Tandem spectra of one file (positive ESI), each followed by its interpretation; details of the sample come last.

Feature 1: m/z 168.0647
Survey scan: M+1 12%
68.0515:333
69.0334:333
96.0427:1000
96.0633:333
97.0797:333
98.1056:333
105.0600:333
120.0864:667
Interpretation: Ion formula probably C8H10NO3+. A better scan would help confirm this. Some main peaks are unassigned, so the spectrum may be mixed. Eluted at 4.5 min.

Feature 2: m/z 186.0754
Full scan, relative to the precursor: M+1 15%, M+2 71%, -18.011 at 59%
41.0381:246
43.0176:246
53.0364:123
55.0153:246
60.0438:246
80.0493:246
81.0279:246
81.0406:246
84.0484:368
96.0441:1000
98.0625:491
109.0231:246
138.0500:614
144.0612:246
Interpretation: Fragment formulas: 96.0441 C5H6NO+, 80.0493 C5H6N+, 60.0438 C2H6NO+, 43.0176 C2H3O+, 41.0381 C3H5+. Likely formula C8H11NO4 ([M+H]+, ion C8H12NO4+). Some main peaks are unassigned, so the spectrum may be mixed. Eluted at 4.5 min.

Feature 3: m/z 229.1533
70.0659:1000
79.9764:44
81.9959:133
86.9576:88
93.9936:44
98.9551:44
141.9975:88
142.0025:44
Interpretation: Formula candidates: C11H21N2O3+, score 0.22. Eluted at 4.6 min.

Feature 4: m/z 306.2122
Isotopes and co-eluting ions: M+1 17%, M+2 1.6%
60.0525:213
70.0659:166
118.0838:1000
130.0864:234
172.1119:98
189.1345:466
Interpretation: Small ions: 70.0659 C4H8N+. Often a marker: 70.0659 (proline immonium); isomers are possible. Eluted at 4.4 min.

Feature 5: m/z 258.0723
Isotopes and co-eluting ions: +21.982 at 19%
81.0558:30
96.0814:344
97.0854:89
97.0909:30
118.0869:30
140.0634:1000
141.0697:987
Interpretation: Ion formula probably C9H17KNO5+. Another ion of the same compound would help confirm this. Some main peaks are unassigned, so the spectrum may be mixed. Eluted at 4.4 min.

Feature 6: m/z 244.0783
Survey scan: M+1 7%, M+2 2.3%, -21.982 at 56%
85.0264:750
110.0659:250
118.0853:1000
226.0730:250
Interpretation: Peaks explained: 118.0853 C5H12NO2+, 85.0264 C2H6NaO2+. Ion formula probably C8H15NNaO6+. Estimated probability 0.51. Eluted at 4.5 min.

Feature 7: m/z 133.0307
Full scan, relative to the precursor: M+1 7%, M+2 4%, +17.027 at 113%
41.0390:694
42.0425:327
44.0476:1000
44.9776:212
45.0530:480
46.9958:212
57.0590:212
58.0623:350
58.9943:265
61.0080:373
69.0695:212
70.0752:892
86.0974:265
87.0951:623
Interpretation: Small ions: 69.0695 C5H9+, 41.0390 C3H5+. Eluted at 4.5 min.

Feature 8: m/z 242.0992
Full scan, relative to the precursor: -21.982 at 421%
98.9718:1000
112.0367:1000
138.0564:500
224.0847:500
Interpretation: Ion formula probably C9H17NNaO5+. Eluted at 4.5 min.

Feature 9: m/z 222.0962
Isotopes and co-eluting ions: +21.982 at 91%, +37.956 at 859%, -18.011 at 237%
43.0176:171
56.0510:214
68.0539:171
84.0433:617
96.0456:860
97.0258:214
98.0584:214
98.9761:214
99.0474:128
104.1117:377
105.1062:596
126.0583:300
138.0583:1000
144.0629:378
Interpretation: Ion formula C8H16NO6+; adduct and structure open. A better scan would help confirm this. Some main peaks are unassigned, so the spectrum may be mixed. Eluted at 4.4 min.

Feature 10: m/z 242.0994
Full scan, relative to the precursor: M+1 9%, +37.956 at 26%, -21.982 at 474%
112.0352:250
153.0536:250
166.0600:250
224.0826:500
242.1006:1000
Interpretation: Likely pantothenic acid, CC(C)(CO)C(O)C(=O)NCCC(=O)O (C9H17NO5, [M+Na]+). Eluted at 4.5 min.

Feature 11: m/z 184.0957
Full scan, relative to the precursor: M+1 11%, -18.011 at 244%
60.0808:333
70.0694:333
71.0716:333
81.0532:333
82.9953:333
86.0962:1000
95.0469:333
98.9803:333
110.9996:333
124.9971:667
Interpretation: Ion formula probably C9H14NO3+. Another ion of the same compound would help confirm this. Some main peaks are unassigned, so the spectrum may be mixed. Eluted at 4.5 min.

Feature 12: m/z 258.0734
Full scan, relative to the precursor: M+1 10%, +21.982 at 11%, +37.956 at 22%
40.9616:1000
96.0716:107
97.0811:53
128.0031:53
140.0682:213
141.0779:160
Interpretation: Ion formula C9H17KNO5+; adduct and structure open. Another ion of the same compound would help confirm this. Some main peaks are unassigned, so the spectrum may be mixed. Eluted at 4.5 min.

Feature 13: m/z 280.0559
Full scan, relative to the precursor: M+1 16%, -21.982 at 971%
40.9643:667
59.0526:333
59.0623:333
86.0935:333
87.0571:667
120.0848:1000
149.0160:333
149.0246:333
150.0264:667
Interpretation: Ion formula probably C9H16KNNaO5+. Another ion of the same compound would help confirm this. Some main peaks are unassigned, so the spectrum may be mixed. Eluted at 4.5 min.

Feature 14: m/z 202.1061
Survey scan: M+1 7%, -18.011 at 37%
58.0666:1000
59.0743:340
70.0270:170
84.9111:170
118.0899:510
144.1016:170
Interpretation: Ion formula probably C9H16NO4+. A better scan would help confirm this. Eluted at 4.5 min.

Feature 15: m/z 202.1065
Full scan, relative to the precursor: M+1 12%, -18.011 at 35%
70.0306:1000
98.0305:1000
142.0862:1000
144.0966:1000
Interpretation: Precursor loses C2H4O2 to 142.0862. Ion formula probably C9H16NO4+. A better scan would help confirm this. Some main peaks are unassigned, so the spectrum may be mixed. Eluted at 4.5 min.

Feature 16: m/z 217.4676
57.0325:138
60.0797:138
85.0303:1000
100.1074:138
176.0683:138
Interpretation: Not annotated. The spectrum may be mixed. Eluted at 4.5 min.

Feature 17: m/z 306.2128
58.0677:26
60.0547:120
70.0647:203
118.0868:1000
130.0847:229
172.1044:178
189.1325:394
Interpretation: Small ions: 118.0868 C5H12NO2+, 70.0647 C4H8N+. Often a marker: 70.0647 (proline immonium); isomers are possible. Eluted at 4.5 min.

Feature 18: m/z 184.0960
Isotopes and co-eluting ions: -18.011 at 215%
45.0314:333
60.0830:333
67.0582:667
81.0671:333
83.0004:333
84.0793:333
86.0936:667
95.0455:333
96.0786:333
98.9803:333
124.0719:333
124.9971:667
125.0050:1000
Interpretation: Ion formula probably C9H14NO3+. Another ion of the same compound would help confirm this. Some main peaks are unassigned, so the spectrum may be mixed. Eluted at 4.5 min.

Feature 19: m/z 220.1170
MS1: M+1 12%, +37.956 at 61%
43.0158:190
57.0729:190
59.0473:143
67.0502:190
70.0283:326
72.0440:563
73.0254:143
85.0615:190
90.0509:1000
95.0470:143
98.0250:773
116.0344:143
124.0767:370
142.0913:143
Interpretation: Ion formula C9H18NO5+; adduct and structure open. A better scan would help confirm this. Eluted at 4.4 min.

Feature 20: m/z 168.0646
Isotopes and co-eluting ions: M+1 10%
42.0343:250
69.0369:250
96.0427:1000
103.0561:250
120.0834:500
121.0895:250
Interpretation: Ion formula C8H10NO3+; adduct and structure open. A better scan would help confirm this. Some main peaks are unassigned, so the spectrum may be mixed. Eluted at 4.5 min.

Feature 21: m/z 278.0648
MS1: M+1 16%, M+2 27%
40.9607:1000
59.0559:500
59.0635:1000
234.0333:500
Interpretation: Ion formula probably C9H13KN5O3+. Another ion of the same compound would help confirm this. Some main peaks are unassigned, so the spectrum may be mixed. Eluted at 4.5 min.

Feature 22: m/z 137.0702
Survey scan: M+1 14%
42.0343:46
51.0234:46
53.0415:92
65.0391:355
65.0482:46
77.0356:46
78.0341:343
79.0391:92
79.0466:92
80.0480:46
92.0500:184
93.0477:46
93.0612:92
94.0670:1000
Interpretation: Precursor loses CH3NO to 92.0500. Peaks explained: 92.0500 C6H6N+, 78.0341 C5H4N+, 65.0391 C5H5+, 42.0343 C2H4N+. Ion formula C7H9N2O+; adduct and structure open. Eluted at 4.5 min.

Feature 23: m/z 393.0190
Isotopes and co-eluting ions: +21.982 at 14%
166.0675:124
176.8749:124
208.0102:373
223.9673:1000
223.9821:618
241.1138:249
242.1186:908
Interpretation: Reads as inorganic or metal-containing ion. A better scan would help confirm this. Estimated probability 0.78. Eluted at 4.4 min.

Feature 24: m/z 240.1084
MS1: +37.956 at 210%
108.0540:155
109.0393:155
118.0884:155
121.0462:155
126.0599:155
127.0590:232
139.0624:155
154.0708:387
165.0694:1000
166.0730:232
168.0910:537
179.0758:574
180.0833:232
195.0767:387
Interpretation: [M+H]+ of C9H13N5O3; best candidate, uncertain: Dihydrobiopterin, CC(O)C(O)C1=Nc2c([nH]c(N)nc2=O)NC1. Some main peaks are unassigned, so the spectrum may be mixed. Eluted at 4.4 min.

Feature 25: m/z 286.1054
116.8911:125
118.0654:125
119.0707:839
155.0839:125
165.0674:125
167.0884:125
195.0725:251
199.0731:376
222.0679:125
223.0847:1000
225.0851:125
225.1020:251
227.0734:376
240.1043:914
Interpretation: Ion formula probably C16H16NO4+. A better scan would help confirm this. Eluted at 4.5 min.

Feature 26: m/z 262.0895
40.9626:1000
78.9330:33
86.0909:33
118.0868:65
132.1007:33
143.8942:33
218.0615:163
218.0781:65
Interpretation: Ion formula C9H13N5NaO3+; adduct and structure open. Another ion of the same compound would help confirm this. Some main peaks are unassigned, so the spectrum may be mixed. The spectrum may be mixed. Eluted at 4.5 min.

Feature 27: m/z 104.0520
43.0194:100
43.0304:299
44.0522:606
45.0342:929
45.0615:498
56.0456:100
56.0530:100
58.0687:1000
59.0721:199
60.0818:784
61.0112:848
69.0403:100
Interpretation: Ion formula C4H10NS+; adduct and structure open. A better scan would help confirm this. Some main peaks are unassigned, so the spectrum may be mixed. Eluted at 4.5 min.

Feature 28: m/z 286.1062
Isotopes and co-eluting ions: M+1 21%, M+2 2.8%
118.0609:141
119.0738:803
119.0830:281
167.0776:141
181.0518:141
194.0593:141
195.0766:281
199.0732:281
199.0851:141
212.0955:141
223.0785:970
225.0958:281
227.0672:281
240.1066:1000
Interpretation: Ion formula C16H16NO4+; adduct and structure open. A better scan would help confirm this. Some main peaks are unassigned, so the spectrum may be mixed. Eluted at 4.5 min.

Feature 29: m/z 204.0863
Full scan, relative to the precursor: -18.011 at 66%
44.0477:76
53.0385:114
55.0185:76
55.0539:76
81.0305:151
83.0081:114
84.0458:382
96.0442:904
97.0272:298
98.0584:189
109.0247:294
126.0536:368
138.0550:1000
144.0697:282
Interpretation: [M+H-H2O]+ of C8H15NO6; probably N-acetylglucosamine, CC(=O)NC1C(O)OC(CO)C(O)C1O or a near isomer. Class: Organooxygen compounds. Estimated probability 0.70. Eluted at 4.4 min.
Ranked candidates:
  N-acetylglucosamine, CC(=O)NC1C(O)OC(CO)C(O)C1O as [M+H-H2O]+ 0.14
  N-Acetyl-D-Mannosamine, CC(=O)NC(C=O)C(O)C(O)C(O)CO as [M+H-H2O]+ 0.12
  CC(=O)NC1C2OCC(O2)C(O)C1O as [M+H]+ 0.10
  CC(=O)NC1C(O)C(O)OC(CO)C1O as [M+H-H2O]+ 0.04
  not listed 0.60

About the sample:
Organism or sample type: Homo sapiens
Acquired on: ABI Sciex 6600 TripleTOF
Run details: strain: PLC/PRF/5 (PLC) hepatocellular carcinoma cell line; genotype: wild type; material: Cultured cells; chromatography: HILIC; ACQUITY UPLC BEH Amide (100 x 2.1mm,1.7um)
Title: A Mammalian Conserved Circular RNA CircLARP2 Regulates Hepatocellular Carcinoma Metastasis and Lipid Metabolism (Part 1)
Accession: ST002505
